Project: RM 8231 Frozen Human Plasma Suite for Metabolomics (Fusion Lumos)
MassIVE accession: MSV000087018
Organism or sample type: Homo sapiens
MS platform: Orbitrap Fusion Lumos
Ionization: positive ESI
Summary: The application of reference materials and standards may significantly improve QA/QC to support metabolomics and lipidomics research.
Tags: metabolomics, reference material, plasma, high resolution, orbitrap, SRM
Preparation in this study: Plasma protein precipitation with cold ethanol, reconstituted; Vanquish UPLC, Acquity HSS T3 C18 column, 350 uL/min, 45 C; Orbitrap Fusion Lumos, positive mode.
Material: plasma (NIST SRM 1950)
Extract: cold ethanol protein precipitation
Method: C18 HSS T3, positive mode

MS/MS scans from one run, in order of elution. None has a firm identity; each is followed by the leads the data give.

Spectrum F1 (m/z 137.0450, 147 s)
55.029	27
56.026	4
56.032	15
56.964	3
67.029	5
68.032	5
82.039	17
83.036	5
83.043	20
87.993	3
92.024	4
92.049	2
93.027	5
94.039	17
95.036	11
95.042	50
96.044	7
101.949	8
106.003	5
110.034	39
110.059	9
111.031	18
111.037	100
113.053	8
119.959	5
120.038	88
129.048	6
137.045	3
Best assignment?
Mass differences fit HCN to 110.034, HNCO to 94.039. Fragment formulas: 110.034 C4H4N3O+, 82.039 C3H4N3+, 55.029 C2H3N2+. Ion C5H5N4O+, likely [M+H]+ of C5H4N4O; structure open. Some main peaks are unassigned, so the spectrum may be mixed.

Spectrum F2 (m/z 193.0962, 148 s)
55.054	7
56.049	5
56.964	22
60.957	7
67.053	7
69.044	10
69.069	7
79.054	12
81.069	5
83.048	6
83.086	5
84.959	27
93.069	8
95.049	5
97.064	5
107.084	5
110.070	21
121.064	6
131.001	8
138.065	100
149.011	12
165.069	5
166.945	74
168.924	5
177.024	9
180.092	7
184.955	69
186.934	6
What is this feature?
Tentative composition C10H13N2O2+. This scan alone may not settle the call. Some main peaks are unassigned, so the spectrum may be mixed.

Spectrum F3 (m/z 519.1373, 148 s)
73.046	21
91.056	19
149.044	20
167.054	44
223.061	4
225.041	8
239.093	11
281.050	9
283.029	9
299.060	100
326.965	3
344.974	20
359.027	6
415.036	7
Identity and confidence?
Reads as siloxane background ion.
